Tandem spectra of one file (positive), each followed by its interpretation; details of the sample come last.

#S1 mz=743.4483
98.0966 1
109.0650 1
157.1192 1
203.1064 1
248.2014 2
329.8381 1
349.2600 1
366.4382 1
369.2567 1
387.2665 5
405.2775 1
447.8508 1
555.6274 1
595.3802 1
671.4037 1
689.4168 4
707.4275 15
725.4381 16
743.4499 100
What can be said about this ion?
Fragments with one fitting formula: 109.0650 C7H9O+, 98.0966 C6H12N+. Elutes at 8.1 min.

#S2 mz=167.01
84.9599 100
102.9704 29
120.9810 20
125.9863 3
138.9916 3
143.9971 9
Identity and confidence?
Likely calcium adduct ion: CaC3H8N2O2Na+. (p = 0.86). Elutes at 8.3 min.

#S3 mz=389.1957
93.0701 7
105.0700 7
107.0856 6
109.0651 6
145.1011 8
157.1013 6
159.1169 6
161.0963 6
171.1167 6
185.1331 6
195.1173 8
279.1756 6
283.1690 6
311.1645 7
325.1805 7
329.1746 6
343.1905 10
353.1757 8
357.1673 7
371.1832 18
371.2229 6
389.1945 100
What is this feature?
Fragments with one fitting formula: 171.1167 C13H15+, 109.0651 C7H9O+, 107.0856 C8H11+, 105.0700 C8H9+, 93.0701 C7H9+. Elutes at 8.2 min.

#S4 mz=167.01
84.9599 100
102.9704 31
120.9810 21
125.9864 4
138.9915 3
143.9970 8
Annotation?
Likely calcium adduct ion: CaC3H8N2O2Na+. (p = 0.86). Elutes at 8.9 min.

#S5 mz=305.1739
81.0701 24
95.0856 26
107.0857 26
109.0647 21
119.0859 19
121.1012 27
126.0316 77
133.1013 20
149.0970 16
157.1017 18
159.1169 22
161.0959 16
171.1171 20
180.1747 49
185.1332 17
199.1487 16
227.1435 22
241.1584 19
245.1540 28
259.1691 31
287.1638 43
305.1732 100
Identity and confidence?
Fragments with one fitting formula: 171.1171 C13H15+, 149.0970 C10H13O+, 121.1012 C9H13+, 119.0859 C9H11+, 107.0857 C8H11+, 95.0856 C7H11+, 81.0701 C6H9+. Elutes at 9.0 min.

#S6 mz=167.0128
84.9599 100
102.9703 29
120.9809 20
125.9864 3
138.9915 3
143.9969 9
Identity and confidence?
Reads as inorganic or metal-containing ion. (p = 0.80). Elutes at 8.4 min.

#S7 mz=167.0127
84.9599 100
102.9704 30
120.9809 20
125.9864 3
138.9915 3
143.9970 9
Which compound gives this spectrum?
Reads as inorganic or metal-containing ion. (p = 0.80). Elutes at 8.6 min.

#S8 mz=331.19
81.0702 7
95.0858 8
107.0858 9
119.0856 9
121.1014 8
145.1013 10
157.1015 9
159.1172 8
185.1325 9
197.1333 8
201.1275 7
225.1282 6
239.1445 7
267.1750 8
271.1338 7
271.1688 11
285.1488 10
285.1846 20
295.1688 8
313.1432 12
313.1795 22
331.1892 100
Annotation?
Fragments with one fitting formula: 121.1014 C9H13+, 119.0856 C9H11+, 107.0858 C8H11+, 95.0858 C7H11+, 81.0702 C6H9+. Elutes at 8.5 min.

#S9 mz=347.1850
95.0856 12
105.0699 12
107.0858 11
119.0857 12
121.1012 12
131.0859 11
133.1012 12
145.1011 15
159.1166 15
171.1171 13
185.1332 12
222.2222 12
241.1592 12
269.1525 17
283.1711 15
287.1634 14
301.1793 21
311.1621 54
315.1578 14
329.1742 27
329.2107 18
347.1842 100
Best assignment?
Fragments with one fitting formula: 171.1171 C13H15+, 131.0859 C10H11+, 121.1012 C9H13+, 119.0857 C9H11+, 107.0858 C8H11+, 105.0699 C8H9+, 95.0856 C7H11+. Elutes at 9.0 min.

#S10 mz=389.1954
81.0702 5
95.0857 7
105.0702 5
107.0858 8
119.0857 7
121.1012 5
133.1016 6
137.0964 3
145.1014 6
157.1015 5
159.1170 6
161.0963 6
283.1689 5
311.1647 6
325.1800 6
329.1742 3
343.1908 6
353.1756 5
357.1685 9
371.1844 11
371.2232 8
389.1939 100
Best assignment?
Fragments with one fitting formula: 137.0964 C9H13O+, 121.1012 C9H13+, 119.0857 C9H11+, 107.0858 C8H11+, 105.0702 C8H9+, 95.0857 C7H11+, 81.0702 C6H9+. Elutes at 8.5 min.

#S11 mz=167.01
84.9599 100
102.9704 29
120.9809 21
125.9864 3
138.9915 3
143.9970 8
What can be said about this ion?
Likely calcium adduct ion: CaC3H8N2O2Na+. (p = 0.86). Elutes at 8.5 min.

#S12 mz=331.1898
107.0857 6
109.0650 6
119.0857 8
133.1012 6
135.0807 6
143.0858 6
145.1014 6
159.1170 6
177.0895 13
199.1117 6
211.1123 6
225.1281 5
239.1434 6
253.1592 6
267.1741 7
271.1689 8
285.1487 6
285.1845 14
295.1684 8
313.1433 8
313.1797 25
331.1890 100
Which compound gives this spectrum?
Fragments with one fitting formula: 143.0858 C11H11+, 135.0807 C9H11O+, 119.0857 C9H11+, 109.0650 C7H9O+, 107.0857 C8H11+. Elutes at 8.2 min.

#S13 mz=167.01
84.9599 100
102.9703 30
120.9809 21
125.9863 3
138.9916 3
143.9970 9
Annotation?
Likely calcium adduct ion: CaC3H8N2O2Na+. (p = 0.86). Elutes at 9.0 min.

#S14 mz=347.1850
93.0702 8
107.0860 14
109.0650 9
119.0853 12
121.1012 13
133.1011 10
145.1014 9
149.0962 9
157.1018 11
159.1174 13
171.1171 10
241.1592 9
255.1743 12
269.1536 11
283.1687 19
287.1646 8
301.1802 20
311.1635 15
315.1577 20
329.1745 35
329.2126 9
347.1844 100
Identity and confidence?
Fragments with one fitting formula: 171.1171 C13H15+, 121.1012 C9H13+, 119.0853 C9H11+, 109.0650 C7H9O+, 107.0860 C8H11+, 93.0702 C7H9+. Elutes at 8.7 min.

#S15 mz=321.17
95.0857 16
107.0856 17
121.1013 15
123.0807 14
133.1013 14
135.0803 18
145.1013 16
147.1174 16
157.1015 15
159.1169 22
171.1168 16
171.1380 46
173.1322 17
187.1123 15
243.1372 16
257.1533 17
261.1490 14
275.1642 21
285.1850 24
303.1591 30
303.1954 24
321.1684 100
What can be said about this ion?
Fragments with one fitting formula: 173.1322 C13H17+, 171.1168 C13H15+, 147.1174 C11H15+, 123.0807 C8H11O+, 121.1013 C9H13+, 107.0856 C8H11+, 95.0857 C7H11+. Elutes at 8.7 min.

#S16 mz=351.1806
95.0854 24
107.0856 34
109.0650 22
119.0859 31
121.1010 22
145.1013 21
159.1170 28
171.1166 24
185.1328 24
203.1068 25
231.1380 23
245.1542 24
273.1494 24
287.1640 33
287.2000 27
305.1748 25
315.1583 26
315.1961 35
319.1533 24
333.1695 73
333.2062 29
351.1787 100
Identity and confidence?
Fragments with one fitting formula: 171.1166 C13H15+, 121.1010 C9H13+, 119.0859 C9H11+, 109.0650 C7H9O+, 107.0856 C8H11+, 95.0854 C7H11+. Elutes at 8.2 min.

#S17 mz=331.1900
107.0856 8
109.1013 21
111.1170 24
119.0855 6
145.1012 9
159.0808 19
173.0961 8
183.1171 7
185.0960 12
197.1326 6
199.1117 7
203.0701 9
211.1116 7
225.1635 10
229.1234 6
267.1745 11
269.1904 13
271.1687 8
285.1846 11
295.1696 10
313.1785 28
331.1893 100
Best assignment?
Fragments with one fitting formula: 119.0855 C9H11+, 111.1170 C8H15+, 109.1013 C8H13+, 107.0856 C8H11+. Elutes at 8.9 min.

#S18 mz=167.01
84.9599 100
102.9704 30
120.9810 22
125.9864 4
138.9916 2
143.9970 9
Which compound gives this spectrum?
Likely calcium adduct ion: CaC3H8N2O2Na+. (p = 0.86). Elutes at 8.2 min.

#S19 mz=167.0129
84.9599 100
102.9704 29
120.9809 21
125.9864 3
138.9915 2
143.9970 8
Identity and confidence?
Reads as inorganic or metal-containing ion. (p = 0.80). Elutes at 8.8 min.

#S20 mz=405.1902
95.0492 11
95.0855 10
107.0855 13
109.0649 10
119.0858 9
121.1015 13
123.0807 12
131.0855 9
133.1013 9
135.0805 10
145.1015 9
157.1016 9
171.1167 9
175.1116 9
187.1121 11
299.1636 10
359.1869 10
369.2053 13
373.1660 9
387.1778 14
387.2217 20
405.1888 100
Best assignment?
Fragments with one fitting formula: 171.1167 C13H15+, 131.0855 C10H11+, 123.0807 C8H11O+, 121.1015 C9H13+, 119.0858 C9H11+, 107.0855 C8H11+, 95.0855 C7H11+. Elutes at 8.2 min.

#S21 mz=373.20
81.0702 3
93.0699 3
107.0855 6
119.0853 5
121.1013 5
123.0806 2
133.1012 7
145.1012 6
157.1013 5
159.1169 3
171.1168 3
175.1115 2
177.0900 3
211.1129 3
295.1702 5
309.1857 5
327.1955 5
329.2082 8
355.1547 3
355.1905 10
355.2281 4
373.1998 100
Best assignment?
Fragments with one fitting formula: 171.1168 C13H15+, 121.1013 C9H13+, 119.0853 C9H11+, 107.0855 C8H11+, 93.0699 C7H9+, 81.0702 C6H9+. Elutes at 8.8 min.

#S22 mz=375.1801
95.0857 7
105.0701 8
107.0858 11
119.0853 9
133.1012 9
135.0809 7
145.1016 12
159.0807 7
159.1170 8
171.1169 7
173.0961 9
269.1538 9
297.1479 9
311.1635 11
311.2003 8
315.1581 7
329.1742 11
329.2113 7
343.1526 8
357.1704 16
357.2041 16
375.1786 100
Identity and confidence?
Fragments with one fitting formula: 171.1169 C13H15+, 135.0809 C9H11O+, 119.0853 C9H11+, 107.0858 C8H11+, 105.0701 C8H9+, 95.0857 C7H11+. Elutes at 8.1 min.

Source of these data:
Source given for the study: environmental samples
Instrument: Q Exactive
Material: seawater dissolved organic matter
Extract: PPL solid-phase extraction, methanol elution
Latitude and longitude as deposited: 34.85 N, 121.49 W
Method: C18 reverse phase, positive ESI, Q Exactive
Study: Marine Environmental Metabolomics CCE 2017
